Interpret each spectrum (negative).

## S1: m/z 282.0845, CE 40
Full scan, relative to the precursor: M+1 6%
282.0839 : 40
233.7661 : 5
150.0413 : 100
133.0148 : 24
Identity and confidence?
[M-H]- of C10H13N5O5; a weak lead is Guanosine, Nc1nc2c(ncn2C2OC(CO)C(O)C2O)c(=O)[nH]1 or something close to it. tR 3.1 min.
Ranked candidates for C10H13N5O5 [M-H]-: Guanosine, Nc1nc2c(ncn2C2OC(CO)C(O)C2O)c(=O)[nH]1 0.43; Crotonoside, Nc1nc(O)nc2c1ncn2C1OC(CO)C(O)C1O 0.06; Nc1c2ncn(C3OC(CO)C(O)C3O)c2nc[n+]1[O-] 0.04; Nc1nc2c(ncn2CC2OC(O)C(O)C2O)c(=O)[nH]1 0.04; other 0.43
Annotated peaks: 150.0413 = C5H4N5O- (C5H8O4 lost); 282.0839 = C10H12N5O5- precursor

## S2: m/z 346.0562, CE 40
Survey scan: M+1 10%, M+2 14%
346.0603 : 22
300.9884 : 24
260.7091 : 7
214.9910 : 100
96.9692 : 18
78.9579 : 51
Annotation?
Ion formula probably C10H13N5O7P-. tR 3.0 min.

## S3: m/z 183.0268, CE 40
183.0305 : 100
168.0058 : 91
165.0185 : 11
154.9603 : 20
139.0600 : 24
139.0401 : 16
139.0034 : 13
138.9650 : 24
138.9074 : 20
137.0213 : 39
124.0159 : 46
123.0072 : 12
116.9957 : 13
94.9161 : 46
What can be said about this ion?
Losses from the precursor: CH2O2 to 137.0213. Formula: undetermined. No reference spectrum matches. The spectrum may be mixed. tR 3.1 min.

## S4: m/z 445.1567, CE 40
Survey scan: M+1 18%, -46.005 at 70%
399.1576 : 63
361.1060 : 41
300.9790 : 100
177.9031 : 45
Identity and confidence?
Ion formula probably C16H29O14-. This scan alone may not settle the call. Some main peaks are unassigned, so the spectrum may be mixed. tR 3.0 min.

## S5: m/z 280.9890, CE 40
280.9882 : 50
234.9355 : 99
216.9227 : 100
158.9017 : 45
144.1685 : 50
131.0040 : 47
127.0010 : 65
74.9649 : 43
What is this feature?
Reads as inorganic or metal-containing ion. The spectrum may be mixed. tR 3.0 min.

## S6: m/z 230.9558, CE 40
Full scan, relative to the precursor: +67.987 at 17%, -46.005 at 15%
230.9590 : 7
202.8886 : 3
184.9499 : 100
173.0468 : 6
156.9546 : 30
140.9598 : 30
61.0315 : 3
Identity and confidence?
Reads as inorganic or metal-containing ion. tR 3.0 min.

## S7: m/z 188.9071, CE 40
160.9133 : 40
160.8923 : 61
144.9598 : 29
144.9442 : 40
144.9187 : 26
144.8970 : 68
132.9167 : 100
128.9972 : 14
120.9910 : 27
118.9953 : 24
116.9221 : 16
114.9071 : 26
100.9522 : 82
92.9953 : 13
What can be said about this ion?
Reads as inorganic or metal-containing ion. The spectrum may be mixed. tR 3.0 min.

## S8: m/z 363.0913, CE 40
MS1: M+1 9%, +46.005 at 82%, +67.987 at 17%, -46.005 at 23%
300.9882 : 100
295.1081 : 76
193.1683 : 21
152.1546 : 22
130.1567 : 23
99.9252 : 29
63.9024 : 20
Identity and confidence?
Ion formula probably C12H20NaO11-. Another ion of the same compound would help confirm this. Some main peaks are unassigned, so the spectrum may be mixed. tR 2.9 min.

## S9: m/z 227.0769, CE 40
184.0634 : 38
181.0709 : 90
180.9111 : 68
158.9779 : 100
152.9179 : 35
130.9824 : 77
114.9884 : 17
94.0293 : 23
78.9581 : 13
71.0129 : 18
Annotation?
Ion formula probably C7H15O8-. Another ion of the same compound would help confirm this. Some main peaks are unassigned, so the spectrum may be mixed. The spectrum may be mixed. tR 3.1 min.

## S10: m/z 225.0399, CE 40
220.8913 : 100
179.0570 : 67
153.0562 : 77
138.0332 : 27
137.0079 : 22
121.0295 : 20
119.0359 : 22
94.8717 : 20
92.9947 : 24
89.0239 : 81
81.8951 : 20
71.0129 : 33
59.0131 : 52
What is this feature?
Ion formula probably C10H9O6-. This scan alone may not settle the call. The spectrum may be mixed. tR 3.0 min.

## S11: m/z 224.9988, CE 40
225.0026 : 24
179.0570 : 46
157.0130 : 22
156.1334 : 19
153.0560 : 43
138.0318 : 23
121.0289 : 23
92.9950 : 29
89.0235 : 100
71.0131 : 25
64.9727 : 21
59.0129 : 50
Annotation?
Formula: undetermined. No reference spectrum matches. The spectrum may be mixed. tR 3.1 min.

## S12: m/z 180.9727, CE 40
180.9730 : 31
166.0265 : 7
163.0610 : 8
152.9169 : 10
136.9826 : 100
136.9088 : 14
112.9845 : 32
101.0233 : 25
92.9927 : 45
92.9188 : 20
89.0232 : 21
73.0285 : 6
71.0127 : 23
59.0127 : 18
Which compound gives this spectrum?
Reads as inorganic or metal-containing ion. The spectrum may be mixed. tR 3.0 min.

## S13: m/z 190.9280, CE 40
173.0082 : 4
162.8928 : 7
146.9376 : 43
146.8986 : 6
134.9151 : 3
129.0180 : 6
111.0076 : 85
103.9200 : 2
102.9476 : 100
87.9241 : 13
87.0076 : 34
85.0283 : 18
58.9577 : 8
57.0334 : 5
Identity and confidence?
Reads as inorganic or metal-containing ion. The spectrum may be mixed. tR 3.0 min.

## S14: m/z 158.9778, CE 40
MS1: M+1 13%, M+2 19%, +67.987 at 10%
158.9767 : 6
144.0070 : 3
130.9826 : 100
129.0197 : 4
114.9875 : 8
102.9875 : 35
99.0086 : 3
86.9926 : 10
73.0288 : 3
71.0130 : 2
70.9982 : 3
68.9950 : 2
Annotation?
Likely magnesium adduct ion: MgC3H3O6-. tR 3.0 min.

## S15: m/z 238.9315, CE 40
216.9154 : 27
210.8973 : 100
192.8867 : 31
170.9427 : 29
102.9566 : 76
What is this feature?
Reads as inorganic or metal-containing ion. The spectrum may be mixed. tR 3.0 min.

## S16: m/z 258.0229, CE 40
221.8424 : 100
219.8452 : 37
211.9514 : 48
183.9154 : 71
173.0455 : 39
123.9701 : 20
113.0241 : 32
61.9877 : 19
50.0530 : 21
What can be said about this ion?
Reads as inorganic or metal-containing ion. The spectrum may be mixed. tR 3.0 min.

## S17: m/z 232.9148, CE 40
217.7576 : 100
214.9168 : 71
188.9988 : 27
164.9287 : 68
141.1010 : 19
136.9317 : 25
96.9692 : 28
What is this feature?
Reads as inorganic or metal-containing ion. This scan alone may not settle the call. The spectrum may be mixed. tR 3.0 min.

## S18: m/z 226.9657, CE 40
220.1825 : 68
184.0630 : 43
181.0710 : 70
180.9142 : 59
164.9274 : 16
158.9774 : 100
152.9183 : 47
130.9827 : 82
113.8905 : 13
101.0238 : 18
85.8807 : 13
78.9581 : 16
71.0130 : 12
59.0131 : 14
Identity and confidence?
Reads as inorganic or metal-containing ion. The spectrum may be mixed. tR 3.1 min.

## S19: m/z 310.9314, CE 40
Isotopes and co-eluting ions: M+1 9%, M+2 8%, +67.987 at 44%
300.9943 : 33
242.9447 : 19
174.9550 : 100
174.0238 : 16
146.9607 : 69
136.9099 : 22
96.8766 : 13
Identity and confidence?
Reads as inorganic or metal-containing ion. tR 3.0 min.

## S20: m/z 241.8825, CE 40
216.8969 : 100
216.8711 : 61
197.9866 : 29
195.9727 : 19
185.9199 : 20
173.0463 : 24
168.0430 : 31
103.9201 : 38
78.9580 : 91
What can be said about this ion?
Reads as inorganic or metal-containing ion. The spectrum may be mixed. tR 3.0 min.

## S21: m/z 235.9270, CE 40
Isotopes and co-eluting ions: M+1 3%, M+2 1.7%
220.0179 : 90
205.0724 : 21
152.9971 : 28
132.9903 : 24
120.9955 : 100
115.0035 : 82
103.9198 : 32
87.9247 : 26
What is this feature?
Reads as inorganic or metal-containing ion. This scan alone may not settle the call. tR 3.0 min.

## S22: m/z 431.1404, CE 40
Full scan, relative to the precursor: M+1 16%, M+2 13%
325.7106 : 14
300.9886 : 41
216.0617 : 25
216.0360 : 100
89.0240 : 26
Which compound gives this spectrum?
Ion formula probably C15H27O14-. This scan alone may not settle the call. Some main peaks are unassigned, so the spectrum may be mixed. tR 3.0 min.

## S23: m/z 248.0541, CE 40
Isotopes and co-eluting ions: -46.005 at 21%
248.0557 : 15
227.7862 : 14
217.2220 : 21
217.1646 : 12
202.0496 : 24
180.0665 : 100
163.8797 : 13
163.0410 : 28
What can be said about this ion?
Ion formula C10H11NNaO5-; adduct and structure open. Another ion of the same compound would help confirm this. tR 3.0 min.

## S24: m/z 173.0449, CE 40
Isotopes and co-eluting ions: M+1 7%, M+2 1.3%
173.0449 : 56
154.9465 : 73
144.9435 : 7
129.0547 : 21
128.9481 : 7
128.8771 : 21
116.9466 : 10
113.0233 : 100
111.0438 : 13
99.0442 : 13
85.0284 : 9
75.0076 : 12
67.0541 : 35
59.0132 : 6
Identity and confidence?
Ion formula probably C7H9O5-. tR 3.0 min.
Annotated peaks: 59.0132 = C2H3O2- (C5H6O3 lost); 67.0541 = C5H7- (C2H2O5 lost); 75.0076 = C2H3O3- (C5H6O2 lost); 85.0284 = C4H5O2- (C3H4O3 lost); 99.0442 = C5H7O2- (C2H2O3 lost); 111.0438 = C6H7O2- (CH2O3 lost); 113.0233 = C5H5O3- (C2H4O2 lost); 129.0547 = C6H9O3- (CO2 lost); 173.0449 = C7H9O5- precursor

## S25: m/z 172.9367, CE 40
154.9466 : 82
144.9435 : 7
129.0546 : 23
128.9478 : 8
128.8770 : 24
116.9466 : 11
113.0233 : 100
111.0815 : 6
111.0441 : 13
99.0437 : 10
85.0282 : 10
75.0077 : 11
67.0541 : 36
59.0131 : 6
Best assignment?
Formula: undetermined. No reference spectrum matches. The spectrum may be mixed. tR 3.0 min.

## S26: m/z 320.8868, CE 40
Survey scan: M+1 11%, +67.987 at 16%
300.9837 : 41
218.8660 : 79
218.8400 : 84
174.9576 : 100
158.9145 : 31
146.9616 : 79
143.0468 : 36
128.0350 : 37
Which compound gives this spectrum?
Reads as inorganic or metal-containing ion. This scan alone may not settle the call. tR 2.9 min.

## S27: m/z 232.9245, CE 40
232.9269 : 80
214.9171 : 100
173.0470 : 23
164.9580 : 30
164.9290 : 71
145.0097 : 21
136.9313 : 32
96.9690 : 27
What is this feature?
Reads as inorganic or metal-containing ion. The spectrum may be mixed. tR 3.0 min.

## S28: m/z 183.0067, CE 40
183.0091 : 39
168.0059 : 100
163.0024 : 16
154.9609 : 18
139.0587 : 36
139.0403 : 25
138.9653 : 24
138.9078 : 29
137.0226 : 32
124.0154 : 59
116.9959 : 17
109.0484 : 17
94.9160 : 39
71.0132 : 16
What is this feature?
Formula: undetermined. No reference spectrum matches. The spectrum may be mixed. tR 3.0 min.

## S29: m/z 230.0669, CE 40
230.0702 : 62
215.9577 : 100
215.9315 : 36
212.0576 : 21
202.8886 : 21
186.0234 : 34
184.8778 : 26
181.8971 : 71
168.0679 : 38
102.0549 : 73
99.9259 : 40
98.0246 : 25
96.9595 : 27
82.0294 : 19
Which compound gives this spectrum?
Formula: undetermined. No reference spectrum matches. The spectrum may be mixed. tR 3.0 min.

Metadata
Source: Triticum aestivum
Mass spectrometer: Thermo Q Exactive HF-X Orbitrap
Run details: extract: 80% methanol; strain: Zhengmai 7698; method: negative polarity, C18; material: grain; chromatography: Reversed phase; Thermo Hypersil GOLD C18 (100 x 2.1mm, 1.9um); cultivar: ZM7698
Project: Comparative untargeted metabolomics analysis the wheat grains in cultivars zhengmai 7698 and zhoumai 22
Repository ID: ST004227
